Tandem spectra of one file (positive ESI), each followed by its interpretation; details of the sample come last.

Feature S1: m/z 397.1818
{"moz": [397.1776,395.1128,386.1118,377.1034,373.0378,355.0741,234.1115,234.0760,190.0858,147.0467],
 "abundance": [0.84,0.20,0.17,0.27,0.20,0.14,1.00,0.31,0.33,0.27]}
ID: No confident formula. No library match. tR 1.0 min.

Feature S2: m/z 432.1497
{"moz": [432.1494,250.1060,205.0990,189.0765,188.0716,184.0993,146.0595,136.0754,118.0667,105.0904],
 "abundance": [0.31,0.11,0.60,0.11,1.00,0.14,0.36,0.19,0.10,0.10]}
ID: Small ions: 105.0904 C5H13O2+. No confident formula. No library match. tR 1.2 min.

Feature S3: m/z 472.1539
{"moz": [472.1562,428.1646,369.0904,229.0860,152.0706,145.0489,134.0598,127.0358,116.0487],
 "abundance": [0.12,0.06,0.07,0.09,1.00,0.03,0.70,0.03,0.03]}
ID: Small ions: 152.0706 C8H10NO2+. Ranked ion formulas (unconfirmed): C23H26N3O6S+ 0.49. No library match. tR 1.9 min.

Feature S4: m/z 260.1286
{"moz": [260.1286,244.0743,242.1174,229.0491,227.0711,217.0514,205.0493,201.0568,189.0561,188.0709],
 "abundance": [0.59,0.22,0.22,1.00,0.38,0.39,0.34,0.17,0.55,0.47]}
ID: Best ion formula, uncertain: C15H18NO3+. tR 2.5 min.

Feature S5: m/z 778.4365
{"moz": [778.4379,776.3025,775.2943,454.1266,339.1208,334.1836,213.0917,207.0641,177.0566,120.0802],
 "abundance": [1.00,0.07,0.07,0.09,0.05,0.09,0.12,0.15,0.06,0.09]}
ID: Small ions: 120.0802 C8H10N+. No confident formula. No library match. tR 3.0 min.

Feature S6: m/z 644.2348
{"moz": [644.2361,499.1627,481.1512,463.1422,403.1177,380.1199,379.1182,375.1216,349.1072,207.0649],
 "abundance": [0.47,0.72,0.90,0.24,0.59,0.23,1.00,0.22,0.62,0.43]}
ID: Best ion formula, uncertain: C32H38NO13+. tR 3.3 min.
Fragment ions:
m/z 207.0649 C11H11O4+
m/z 349.1072 C21H17O5+
m/z 375.1216 C23H19O5+
m/z 379.1182 C22H19O6+
m/z 403.1177 C24H19O6+
m/z 499.1627 C29H25NO7+•
m/z 644.2361 C32H38NO13+ precursor

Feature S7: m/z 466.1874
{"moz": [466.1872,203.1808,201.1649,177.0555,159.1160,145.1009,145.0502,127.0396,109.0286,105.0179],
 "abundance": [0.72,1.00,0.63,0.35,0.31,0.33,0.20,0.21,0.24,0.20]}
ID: Small ions: 159.1160 C12H15+, 145.1009 C11H13+, 127.0396 C6H7O3+, 109.0286 C6H5O2+, 105.0179 C3H5O4+. No confident formula. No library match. tR 3.4 min.

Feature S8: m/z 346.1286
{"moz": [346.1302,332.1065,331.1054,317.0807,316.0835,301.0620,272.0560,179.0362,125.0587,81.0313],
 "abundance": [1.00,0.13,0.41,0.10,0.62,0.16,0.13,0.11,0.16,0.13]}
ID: C18H20NO6+; most likely C18H19NO6 as [M+H]+. No structure assigned. tR 3.6 min.

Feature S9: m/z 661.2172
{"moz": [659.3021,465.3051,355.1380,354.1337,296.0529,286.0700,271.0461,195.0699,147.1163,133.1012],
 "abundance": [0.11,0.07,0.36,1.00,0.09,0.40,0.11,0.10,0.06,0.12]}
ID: Small ions: 147.1163 C11H15+, 133.1012 C10H13+. No confident formula. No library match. tR 3.6 min.

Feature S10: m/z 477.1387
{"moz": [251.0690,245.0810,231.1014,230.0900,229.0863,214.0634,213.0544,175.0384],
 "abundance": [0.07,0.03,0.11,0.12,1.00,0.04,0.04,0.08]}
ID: Best ion formula, uncertain: C23H25O11+. tR 3.9 min.
Fragment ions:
m/z 175.0384 C10H7O3+
m/z 213.0544 C13H9O3+
m/z 229.0863 C14H13O3+
m/z 231.1014 C14H15O3+
m/z 251.0690 C16H11O3+

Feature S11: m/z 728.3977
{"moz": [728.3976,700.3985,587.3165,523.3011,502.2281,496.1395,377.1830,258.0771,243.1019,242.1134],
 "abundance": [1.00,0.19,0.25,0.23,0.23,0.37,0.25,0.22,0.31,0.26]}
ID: Best ion formula, uncertain: C36H54N7O9+. tR 3.9 min.
Fragment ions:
m/z 242.1134 C10H16N3O4+
m/z 243.1019 C15H15O3+
m/z 502.2281 C24H32N5O7+
m/z 587.3165 C29H43N6O7+
m/z 728.3976 C36H54N7O9+ precursor
Structure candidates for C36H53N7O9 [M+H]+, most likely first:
Citrusin III, CC(C)CC1NC(=O)C2CCCN2C(=O)C(CO)NC(=O)CNC(=O)C(Cc2ccc(O)cc2)NC(=O)C2CCCN2C(=O)C(CC(C)C)NC1=O (0.30)
CC(C)CC1NC(=O)C(Cc2ccc(O)cc2)NC(=O)CNC(=O)C(CO)NC(=O)C2CCCN2C(=O)C2CCCN2C(=O)C(CC(C)C)NC1=O (0.08)
none of these (0.62)

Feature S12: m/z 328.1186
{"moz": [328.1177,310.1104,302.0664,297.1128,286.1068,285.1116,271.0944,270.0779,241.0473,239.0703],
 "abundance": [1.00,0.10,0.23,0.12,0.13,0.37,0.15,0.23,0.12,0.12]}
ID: Mass differences fit C2H2O to 286.1068, HNCO to 285.1116. No confident formula. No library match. tR 5.1 min.

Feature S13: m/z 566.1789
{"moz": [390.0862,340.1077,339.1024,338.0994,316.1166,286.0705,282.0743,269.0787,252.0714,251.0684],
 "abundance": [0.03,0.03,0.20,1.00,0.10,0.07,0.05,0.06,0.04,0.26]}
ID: Ranked ion formulas (unconfirmed): C26H33NO11P+ 0.11. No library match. tR 6.0 min.

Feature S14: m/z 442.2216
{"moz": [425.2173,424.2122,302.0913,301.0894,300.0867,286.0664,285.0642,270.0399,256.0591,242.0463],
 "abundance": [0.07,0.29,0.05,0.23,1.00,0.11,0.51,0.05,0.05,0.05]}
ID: Best ion formula, uncertain: C25H32NO6+. tR 6.1 min.
Fragment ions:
m/z 256.0591 C14H10NO4+
m/z 270.0399 C14H8NO5+
m/z 285.0642 C15H11NO5+•
m/z 300.0867 C16H14NO5+
m/z 424.2122 C25H30NO5+ (loss of H2O)

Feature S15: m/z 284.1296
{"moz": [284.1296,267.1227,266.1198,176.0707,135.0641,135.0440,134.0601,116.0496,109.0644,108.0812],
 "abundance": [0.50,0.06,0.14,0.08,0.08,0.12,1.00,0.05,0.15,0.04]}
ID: C17H18NO3+; most likely C17H17NO3 as [M+H]+. No structure assigned. tR 6.4 min.
Fragment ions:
m/z 108.0812 C7H10N+
m/z 109.0644 C7H9O+
m/z 116.0496 C8H6N+
m/z 134.0601 C8H8NO+
m/z 135.0440 C8H7O2+
m/z 176.0707 C10H10NO2+
m/z 284.1296 C17H18NO3+ precursor

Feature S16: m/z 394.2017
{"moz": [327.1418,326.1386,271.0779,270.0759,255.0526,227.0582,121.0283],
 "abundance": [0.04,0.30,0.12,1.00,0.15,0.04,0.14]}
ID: Best ion formula, uncertain: C24H28NO4+. tR 6.9 min.
Fragment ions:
m/z 121.0283 C7H5O2+
m/z 255.0526 C14H9NO4+•
m/z 270.0759 C15H12NO4+
m/z 326.1386 C19H20NO4+ (loss of C5H8)

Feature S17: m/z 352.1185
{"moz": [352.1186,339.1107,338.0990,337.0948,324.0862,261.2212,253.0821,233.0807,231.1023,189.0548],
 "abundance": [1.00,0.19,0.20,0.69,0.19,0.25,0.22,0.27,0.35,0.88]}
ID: C20H18NO5+; most likely C20H17NO5 as [M+H]+. No structure assigned. tR 7.0 min.
Fragment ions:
m/z 189.0548 C11H9O3+
m/z 231.1023 C14H15O3+
m/z 233.0807 C13H13O4+
m/z 324.0862 C18H14NO5+ (loss of C2H4)
m/z 337.0948 C19H15NO5+•
m/z 339.1107 C19H17NO5+•
m/z 352.1186 C20H18NO5+ precursor

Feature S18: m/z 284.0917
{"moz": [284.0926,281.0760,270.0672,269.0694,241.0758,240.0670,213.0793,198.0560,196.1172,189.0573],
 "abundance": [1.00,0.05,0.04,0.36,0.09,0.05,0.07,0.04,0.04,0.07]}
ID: Best ion formula, uncertain: C16H14NO4+. tR 7.1 min.
Fragment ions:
m/z 213.0793 C13H11NO2+•
m/z 269.0694 C15H11NO4+•
m/z 284.0926 C16H14NO4+ precursor

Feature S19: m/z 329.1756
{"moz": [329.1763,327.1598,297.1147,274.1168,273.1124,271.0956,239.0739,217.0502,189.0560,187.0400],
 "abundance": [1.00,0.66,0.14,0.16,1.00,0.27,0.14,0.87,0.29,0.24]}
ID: C20H25O4+; most likely C20H24O4 as [M+H]+. No structure assigned. A better scan would help confirm this. tR 7.6 min.
Fragment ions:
m/z 217.0502 C12H9O4+
m/z 271.0956 C16H15O4+ (loss of C4H10)
m/z 273.1124 C16H17O4+ (loss of C4H8)
m/z 329.1763 C20H25O4+ precursor
Structure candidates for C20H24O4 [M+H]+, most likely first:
COc1cc2ccc(=O)oc2cc1OCC=C(C)CCC=C(C)C (0.15)
COc1cc2oc(=O)ccc2cc1OCC=C(C)CCC=C(C)C (0.12)
COc1ccc2cc(OCC=C(C)CCC=C(C)C)c(=O)oc2c1 (0.04)
none of these (0.69)

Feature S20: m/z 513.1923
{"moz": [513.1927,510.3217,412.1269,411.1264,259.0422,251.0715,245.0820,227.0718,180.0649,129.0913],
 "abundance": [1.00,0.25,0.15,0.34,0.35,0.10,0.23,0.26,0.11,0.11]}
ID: Small ions: 129.0913 C7H13O2+. No confident formula. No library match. tR 8.9 min.

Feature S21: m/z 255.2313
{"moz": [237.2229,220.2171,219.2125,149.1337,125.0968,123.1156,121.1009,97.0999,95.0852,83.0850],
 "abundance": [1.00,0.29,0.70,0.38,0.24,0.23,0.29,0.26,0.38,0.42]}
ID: Composition C16H31O2+; not identified further. tR 9.1 min.

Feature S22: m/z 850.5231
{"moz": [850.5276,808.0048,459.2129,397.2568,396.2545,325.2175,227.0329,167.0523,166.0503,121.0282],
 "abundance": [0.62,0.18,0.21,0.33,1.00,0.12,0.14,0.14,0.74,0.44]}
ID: No confident formula. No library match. tR 11.3 min.

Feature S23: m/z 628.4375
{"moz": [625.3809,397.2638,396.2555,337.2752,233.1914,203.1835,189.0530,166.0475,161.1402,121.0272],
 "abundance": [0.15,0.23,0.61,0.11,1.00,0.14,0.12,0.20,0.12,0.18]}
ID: Small ions: 161.1402 C6H17N4O+. No confident formula. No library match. tR 11.6 min.

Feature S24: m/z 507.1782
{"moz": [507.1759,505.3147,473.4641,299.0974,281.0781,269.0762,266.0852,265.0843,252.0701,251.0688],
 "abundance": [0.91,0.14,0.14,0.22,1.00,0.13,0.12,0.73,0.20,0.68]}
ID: No confident formula. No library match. tR 11.7 min.

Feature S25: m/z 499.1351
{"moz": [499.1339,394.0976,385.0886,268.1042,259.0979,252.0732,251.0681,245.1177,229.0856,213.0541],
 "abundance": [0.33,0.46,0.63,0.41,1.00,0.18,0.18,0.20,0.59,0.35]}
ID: Ranked ion formulas (unconfirmed): C25H27N2O5S2+ 0.18. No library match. tR 15.0 min.

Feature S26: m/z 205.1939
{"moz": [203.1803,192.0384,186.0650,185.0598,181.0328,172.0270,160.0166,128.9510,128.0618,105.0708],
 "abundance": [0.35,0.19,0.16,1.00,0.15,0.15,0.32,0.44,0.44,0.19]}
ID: No confident formula. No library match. tR 15.0 min.

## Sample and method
Sample origin: Citrus sinensis
MS platform: maXis 4G
Preparation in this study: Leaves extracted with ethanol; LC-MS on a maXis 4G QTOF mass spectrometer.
Run details: extract: ethanol; method: maXis 4G LC-MS; material: leaf
Dataset: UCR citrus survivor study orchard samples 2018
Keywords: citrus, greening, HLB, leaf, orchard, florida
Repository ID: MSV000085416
